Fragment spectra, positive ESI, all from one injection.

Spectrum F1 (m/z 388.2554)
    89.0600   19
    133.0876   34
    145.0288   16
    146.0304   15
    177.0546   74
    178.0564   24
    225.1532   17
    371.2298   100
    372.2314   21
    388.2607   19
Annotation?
The ion is C16H38NO9+. A better scan would help confirm this. It comes off at 1.8 min.

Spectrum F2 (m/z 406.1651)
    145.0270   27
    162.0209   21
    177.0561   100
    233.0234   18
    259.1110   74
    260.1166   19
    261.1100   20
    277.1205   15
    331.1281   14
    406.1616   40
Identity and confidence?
Best ion formula, uncertain: C24H24NO5+. Estimated probability 0.58. It comes off at 1.5 min.
Peak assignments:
145.0270 C9H5O2+
259.1110 C19H15O+
261.1100 C15H17O4+
277.1205 C19H17O2+
406.1616 precursor

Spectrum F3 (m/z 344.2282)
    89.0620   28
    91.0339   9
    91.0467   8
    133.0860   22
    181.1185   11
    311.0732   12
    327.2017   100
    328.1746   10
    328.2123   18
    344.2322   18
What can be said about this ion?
Best structure, with high confidence: heptaethylene glycol, OCCOCCOCCOCCOCCOCCOCCO (C14H30O8, [M+NH4]+). Likely class: Organooxygen compounds. A better scan would help confirm this. Estimated probability 0.91. It comes off at 1.6 min.
Peak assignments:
133.0860 C6H13O3+ from *CCOCCOCCO
327.2017 C14H31O8+ loss of NH3
Possible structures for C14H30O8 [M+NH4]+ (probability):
heptaethylene glycol, OCCOCCOCCOCCOCCOCCOCCO: 0.91
not listed: 0.09

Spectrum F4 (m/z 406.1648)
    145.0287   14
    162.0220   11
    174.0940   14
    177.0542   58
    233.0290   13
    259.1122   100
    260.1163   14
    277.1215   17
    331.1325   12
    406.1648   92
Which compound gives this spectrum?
Best ion formula, uncertain: C24H24NO5+. A better scan would help confirm this. Estimated probability 0.81. It comes off at 1.6 min.
Peak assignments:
145.0287 C9H5O2+
177.0542 C10H9O3+
259.1122 C19H15O+
277.1215 C19H17O2+
331.1325 C22H19O3+ loss of C2H5NO2
406.1648 precursor

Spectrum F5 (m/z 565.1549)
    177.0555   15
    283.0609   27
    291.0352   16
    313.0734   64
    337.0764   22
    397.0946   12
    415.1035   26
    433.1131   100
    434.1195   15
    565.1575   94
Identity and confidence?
[M+H]+ of C26H28O14; a weak lead is O=c1cc(-c2ccc(O)cc2)oc2c(C3OC(CO)C(O)C(O)C3OC3OC(CO)C(O)C3O)c(O)cc(O)c12 or something close to it. Estimated probability 0.52. It comes off at 1.9 min.
Peak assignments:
177.0555 C10H9O3+
283.0609 C16H11O5+
291.0352 C10H11O10+
313.0734 C10H17O11+
337.0764 C12H17O11+
397.0946 C14H21O13+
433.1131 C21H21O10+
565.1575 precursor
Possible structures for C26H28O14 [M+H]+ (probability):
Isovitexin 2''-O-arabinoside, O=c1cc(-c2ccc(O)cc2)oc2cc(O)c(C3OC(CO)C(O)C(O)C3OC3OCC(O)C(O)C3O)c(O)c12: 0.10
O=c1cc(-c2ccc(O)cc2)oc2c(C3OC(CO)C(O)C(O)C3OC3OCC(O)C(O)C3O)c(O)cc(O)c12: 0.06
O=c1cc(-c2ccc(O)cc2)oc2c(C3OC(CO)C(O)C(O)C3OC3OC(CO)C(O)C3O)c(O)cc(O)c12: 0.04
not listed: 0.80

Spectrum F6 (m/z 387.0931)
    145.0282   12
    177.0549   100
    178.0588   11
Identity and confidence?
[M+H]+ of C16H18O11; best candidate, uncertain: O-Feruloylgalactaric acid, COc1cc(C=CC(=O)OC(C(=O)O)C(O)C(O)C(O)C(=O)O)ccc1O. Estimated probability 0.50. It comes off at 1.5 min.
Peak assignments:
145.0282 C9H5O2+
177.0549 C10H9O3+
Possible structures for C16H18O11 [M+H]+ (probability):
O-Feruloylgalactaric acid, COc1cc(C=CC(=O)OC(C(=O)O)C(O)C(O)C(O)C(=O)O)ccc1O: 0.50
not listed: 0.50

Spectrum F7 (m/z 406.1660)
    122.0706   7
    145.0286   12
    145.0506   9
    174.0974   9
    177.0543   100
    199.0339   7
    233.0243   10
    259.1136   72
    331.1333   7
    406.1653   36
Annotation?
Best ion formula, uncertain: C24H24NO5+. Estimated probability 0.51. It comes off at 1.5 min.
Peak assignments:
145.0286 C9H5O2+
177.0543 C10H9O3+
331.1333 C22H19O3+ loss of C2H5NO2
406.1653 precursor

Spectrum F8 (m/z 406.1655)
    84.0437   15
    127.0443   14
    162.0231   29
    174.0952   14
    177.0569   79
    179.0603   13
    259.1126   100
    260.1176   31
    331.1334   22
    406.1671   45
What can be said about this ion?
C24H24NO5+; most likely C24H23NO5 as [M+H]+. No structure assigned. A better scan would help confirm this. Estimated probability 0.77. It comes off at 1.6 min.
Peak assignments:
84.0437 C4H6NO+
259.1126 C19H15O+
331.1334 C22H19O3+ loss of C2H5NO2
406.1671 precursor

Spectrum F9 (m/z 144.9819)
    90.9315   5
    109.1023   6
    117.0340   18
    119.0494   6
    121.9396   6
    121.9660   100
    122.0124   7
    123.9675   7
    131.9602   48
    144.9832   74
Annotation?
Likely inorganic or metal-containing ion. Estimated probability 0.80. It comes off at 1.5 min.

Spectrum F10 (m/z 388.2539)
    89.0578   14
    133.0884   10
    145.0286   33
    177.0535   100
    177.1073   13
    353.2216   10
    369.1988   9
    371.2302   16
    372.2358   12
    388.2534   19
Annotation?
[M+NH4]+ of C16H34O9; best candidate, uncertain: Octaethylene glycol, OCCOCCOCCOCCOCCOCCOCCOCCO. Estimated probability 0.52. It comes off at 1.8 min.
Peak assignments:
145.0286 C9H5O2+
177.0535 C10H9O3+
388.2534 precursor
Possible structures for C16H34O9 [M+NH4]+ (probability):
Octaethylene glycol, OCCOCCOCCOCCOCCOCCOCCOCCO: 0.52
not listed: 0.48

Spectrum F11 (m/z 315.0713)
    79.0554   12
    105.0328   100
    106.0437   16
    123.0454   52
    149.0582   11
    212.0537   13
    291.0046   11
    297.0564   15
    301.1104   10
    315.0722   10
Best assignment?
[M+H]+ of C13H14O9; best candidate, uncertain: 2-benzoyloxy-3,4,5-trihydroxyhexanedioic acid, O=C(OC(C(=O)O)C(O)C(O)C(O)C(=O)O)c1ccccc1. A better scan would help confirm this. Estimated probability 0.59. It comes off at 1.7 min.
Peak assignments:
79.0554 C6H7+
105.0328 C7H5O+
149.0582 C9H9O2+
315.0722 precursor
Possible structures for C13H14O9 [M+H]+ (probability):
2-benzoyloxy-3,4,5-trihydroxyhexanedioic acid, O=C(OC(C(=O)O)C(O)C(O)C(O)C(=O)O)c1ccccc1: 0.59
not listed: 0.41

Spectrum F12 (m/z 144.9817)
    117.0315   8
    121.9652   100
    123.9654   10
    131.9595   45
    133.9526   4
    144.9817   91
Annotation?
Likely inorganic or metal-containing ion. Estimated probability 0.80. It comes off at 1.7 min.

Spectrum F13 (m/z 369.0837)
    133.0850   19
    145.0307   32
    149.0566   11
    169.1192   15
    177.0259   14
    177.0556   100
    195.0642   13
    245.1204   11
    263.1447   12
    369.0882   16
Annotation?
Best ion formula, uncertain: C16H17O10+. A better scan would help confirm this. Estimated probability 0.80. It comes off at 1.5 min.
Peak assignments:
177.0556 C10H9O3+
195.0642 C10H11O4+

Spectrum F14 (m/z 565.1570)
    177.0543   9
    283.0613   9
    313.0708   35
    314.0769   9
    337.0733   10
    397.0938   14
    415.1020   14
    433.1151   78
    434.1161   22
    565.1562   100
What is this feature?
[M+H]+ of C26H28O14; a weak lead is O=c1cc(-c2ccc(O)cc2)oc2c(C3OC(CO)C(O)C(O)C3OC3OC(CO)C(O)C3O)c(O)cc(O)c12 or something close to it. Likely class: Flavonoids. Estimated probability 0.52. It comes off at 1.9 min.
Peak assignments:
177.0543 C10H9O3+
283.0613 C16H11O5+
313.0708 C17H13O6+
337.0733 C12H17O11+
415.1020 C21H19O9+
433.1151 C21H21O10+
565.1562 precursor
Possible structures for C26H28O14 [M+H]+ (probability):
Isovitexin 2''-O-arabinoside, O=c1cc(-c2ccc(O)cc2)oc2cc(O)c(C3OC(CO)C(O)C(O)C3OC3OCC(O)C(O)C3O)c(O)c12: 0.10
O=c1cc(-c2ccc(O)cc2)oc2c(C3OC(CO)C(O)C(O)C3OC3OCC(O)C(O)C3O)c(O)cc(O)c12: 0.06
O=c1cc(-c2ccc(O)cc2)oc2c(C3OC(CO)C(O)C(O)C3OC3OC(CO)C(O)C3O)c(O)cc(O)c12: 0.04
not listed: 0.80

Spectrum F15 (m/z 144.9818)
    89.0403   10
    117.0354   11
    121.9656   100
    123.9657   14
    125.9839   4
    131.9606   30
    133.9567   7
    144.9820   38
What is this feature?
Likely inorganic or metal-containing ion. Estimated probability 0.80. It comes off at 1.5 min.

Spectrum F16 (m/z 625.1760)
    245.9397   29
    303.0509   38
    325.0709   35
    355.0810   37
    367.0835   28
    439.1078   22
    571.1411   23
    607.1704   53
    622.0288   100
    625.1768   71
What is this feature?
The ion is C28H33O16+. Estimated probability 0.99. It comes off at 1.9 min.
Peak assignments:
303.0509 C15H11O7+
325.0709 C18H13O6+
355.0810 C19H15O7+
367.0835 C13H19O12+
439.1078 C16H23O14+
571.1411 C28H27O13+ loss of 3 H2O
625.1768 precursor

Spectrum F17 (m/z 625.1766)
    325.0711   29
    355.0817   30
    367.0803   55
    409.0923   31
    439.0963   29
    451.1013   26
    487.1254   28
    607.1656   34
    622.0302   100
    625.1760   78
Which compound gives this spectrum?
The ion is C28H33O16+. Estimated probability 0.99. It comes off at 1.9 min.
Peak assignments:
325.0711 C18H13O6+
355.0817 C19H15O7+
367.0803 C20H15O7+
607.1656 C28H31O15+ loss of H2O
625.1760 precursor

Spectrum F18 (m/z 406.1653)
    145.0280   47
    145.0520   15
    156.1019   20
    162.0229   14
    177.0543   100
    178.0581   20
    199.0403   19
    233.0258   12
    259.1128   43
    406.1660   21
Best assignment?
C24H24NO5+; most likely C24H23NO5 as [M+H]+. No structure assigned. A better scan would help confirm this. Estimated probability 0.73. It comes off at 1.5 min.
Peak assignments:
145.0280 C9H5O2+
156.1019 C8H14NO2+
177.0543 C10H9O3+
259.1128 C19H15O+
406.1660 precursor

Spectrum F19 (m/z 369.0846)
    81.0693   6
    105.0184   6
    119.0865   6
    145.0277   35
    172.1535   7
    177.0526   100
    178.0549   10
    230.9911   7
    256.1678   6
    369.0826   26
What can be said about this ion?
Best ion formula, uncertain: C16H17O10+. A better scan would help confirm this. Some main peaks are unassigned, so the spectrum may be mixed. It comes off at 1.5 min.

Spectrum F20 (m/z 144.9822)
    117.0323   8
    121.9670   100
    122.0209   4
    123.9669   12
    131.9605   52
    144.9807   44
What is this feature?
Likely inorganic or metal-containing ion. Estimated probability 0.80. It comes off at 1.6 min.

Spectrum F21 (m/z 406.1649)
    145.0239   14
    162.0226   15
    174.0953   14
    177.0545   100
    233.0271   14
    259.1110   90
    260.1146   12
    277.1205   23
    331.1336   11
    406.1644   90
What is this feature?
Best ion formula, uncertain: C24H24NO5+. A better scan would help confirm this. Estimated probability 0.81. It comes off at 1.6 min.
Peak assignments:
177.0545 C10H9O3+
259.1110 C19H15O+
277.1205 C19H17O2+
331.1336 C22H19O3+ loss of C2H5NO2
406.1644 precursor

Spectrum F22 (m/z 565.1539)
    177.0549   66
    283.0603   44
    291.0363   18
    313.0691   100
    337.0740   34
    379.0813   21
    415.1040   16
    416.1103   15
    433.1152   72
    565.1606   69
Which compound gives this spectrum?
No annotation. It comes off at 1.7 min.

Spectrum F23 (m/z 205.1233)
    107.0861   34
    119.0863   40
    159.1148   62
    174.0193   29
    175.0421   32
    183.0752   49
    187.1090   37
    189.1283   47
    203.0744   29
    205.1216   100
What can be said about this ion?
Best ion formula, uncertain: C13H17O2+. It comes off at 1.8 min.

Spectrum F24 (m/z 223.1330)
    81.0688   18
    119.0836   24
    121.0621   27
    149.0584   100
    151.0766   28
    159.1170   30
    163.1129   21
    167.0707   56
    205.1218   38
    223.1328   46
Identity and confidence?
The ion is C13H19O3+. A better scan would help confirm this. Estimated probability 0.97. It comes off at 1.8 min.
Peak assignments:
81.0688 C6H9+
149.0584 C9H9O2+ loss of C4H10O
159.1170 C12H15+ loss of CH2O2 + H2O
167.0707 C9H11O3+ loss of C4H8
205.1218 C13H17O2+ loss of H2O
223.1328 precursor

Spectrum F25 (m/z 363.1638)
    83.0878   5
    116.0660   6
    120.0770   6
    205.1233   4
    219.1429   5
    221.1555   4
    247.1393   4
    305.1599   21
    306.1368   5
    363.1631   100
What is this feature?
No annotation. It comes off at 1.6 min.

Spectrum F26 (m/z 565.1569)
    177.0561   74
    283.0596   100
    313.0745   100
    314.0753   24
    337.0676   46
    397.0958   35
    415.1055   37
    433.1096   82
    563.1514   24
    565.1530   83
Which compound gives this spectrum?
[M+H]+ of C26H28O14; a weak lead is Isovitexin 2''-O-arabinoside, O=c1cc(-c2ccc(O)cc2)oc2cc(O)c(C3OC(CO)C(O)C(O)C3OC3OCC(O)C(O)C3O)c(O)c12 or something close to it. Estimated probability 0.67. It comes off at 1.7 min.
Peak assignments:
283.0596 C16H11O5+
313.0745 C10H17O11+
337.0676 C19H13O6+
397.0958 C14H21O13+
415.1055 C14H23O14+
433.1096 C21H21O10+

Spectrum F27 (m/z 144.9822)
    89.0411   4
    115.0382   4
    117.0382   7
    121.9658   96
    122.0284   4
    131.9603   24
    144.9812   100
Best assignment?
Likely inorganic or metal-containing ion. Estimated probability 0.80. It comes off at 1.7 min.

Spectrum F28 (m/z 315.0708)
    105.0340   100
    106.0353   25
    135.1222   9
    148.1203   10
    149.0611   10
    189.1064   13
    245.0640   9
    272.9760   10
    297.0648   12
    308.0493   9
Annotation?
[M+H]+ of C13H14O9; best candidate, uncertain: 2-benzoyloxy-3,4,5-trihydroxyhexanedioic acid, O=C(OC(C(=O)O)C(O)C(O)C(O)C(=O)O)c1ccccc1. A better scan would help confirm this. Estimated probability 0.59. It comes off at 1.7 min.
Peak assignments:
105.0340 C7H5O+
245.0640 C10H13O7+ loss of C3H2O2
Possible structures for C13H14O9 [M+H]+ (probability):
2-benzoyloxy-3,4,5-trihydroxyhexanedioic acid, O=C(OC(C(=O)O)C(O)C(O)C(O)C(=O)O)c1ccccc1: 0.59
not listed: 0.41

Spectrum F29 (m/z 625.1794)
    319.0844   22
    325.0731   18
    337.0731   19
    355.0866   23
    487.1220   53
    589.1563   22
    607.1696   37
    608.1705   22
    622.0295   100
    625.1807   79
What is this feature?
Neutral losses: H2O to 607.1696, 2 H2O to 589.1563. It comes off at 1.9 min.

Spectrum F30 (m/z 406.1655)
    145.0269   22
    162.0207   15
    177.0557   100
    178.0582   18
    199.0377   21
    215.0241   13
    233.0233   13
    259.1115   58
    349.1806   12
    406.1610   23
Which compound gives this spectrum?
Best ion formula, uncertain: C24H24NO5+. Estimated probability 0.59. It comes off at 1.7 min.
Peak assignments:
145.0269 C9H5O2+
199.0377 C12H7O3+
259.1115 C19H15O+
406.1610 precursor

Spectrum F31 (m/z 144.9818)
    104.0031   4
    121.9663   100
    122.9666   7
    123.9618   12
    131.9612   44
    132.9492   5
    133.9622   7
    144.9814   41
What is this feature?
Likely inorganic or metal-containing ion. Estimated probability 0.80. It comes off at 1.7 min.

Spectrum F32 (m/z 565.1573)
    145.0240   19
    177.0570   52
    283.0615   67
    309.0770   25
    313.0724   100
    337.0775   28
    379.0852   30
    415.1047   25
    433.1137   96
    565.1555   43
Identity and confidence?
[M+H]+ of C26H28O14; a weak lead is Isovitexin 2''-O-arabinoside, O=c1cc(-c2ccc(O)cc2)oc2cc(O)c(C3OC(CO)C(O)C(O)C3OC3OCC(O)C(O)C3O)c(O)c12 or something close to it. Estimated probability 0.68. It comes off at 1.7 min.
Peak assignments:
283.0615 C16H11O5+
309.0770 C18H13O5+
313.0724 C17H13O6+
337.0775 C12H17O11+
379.0852 C14H19O12+
433.1137 C21H21O10+
565.1555 precursor

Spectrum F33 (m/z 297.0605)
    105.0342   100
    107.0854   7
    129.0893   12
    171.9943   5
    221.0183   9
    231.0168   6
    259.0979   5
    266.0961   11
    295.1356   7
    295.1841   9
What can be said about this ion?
C13H13O8+; most likely C13H12O8 as [M+H]+. No structure assigned. A better scan would help confirm this. Estimated probability 0.72. It comes off at 1.7 min.
Peak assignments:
105.0342 C7H5O+
Possible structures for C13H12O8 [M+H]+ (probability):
2-(2-benzoyloxy-2-oxoethyl)-2-hydroxybutanedioic acid, O=C(O)CC(O)(CC(=O)OC(=O)c1ccccc1)C(=O)O: 0.08
2-benzoyloxypropane-1,2,3-tricarboxylic acid, O=C(O)CC(CC(=O)O)(OC(=O)c1ccccc1)C(=O)O: 0.05
not listed: 0.87

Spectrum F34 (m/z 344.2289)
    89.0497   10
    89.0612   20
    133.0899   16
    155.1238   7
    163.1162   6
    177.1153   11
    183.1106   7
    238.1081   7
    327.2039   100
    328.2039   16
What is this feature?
The ion is C14H34NO8+. A better scan would help confirm this. It comes off at 1.6 min.

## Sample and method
Sample origin: Citrus sinensis
MS platform: maXis 4G
Preparation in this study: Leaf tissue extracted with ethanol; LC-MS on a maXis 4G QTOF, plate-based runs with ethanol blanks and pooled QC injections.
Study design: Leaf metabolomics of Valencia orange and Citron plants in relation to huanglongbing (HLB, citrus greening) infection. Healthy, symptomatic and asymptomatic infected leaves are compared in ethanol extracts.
Strain: Valencia orange
Extract: ethanol
Material: leaf
Title: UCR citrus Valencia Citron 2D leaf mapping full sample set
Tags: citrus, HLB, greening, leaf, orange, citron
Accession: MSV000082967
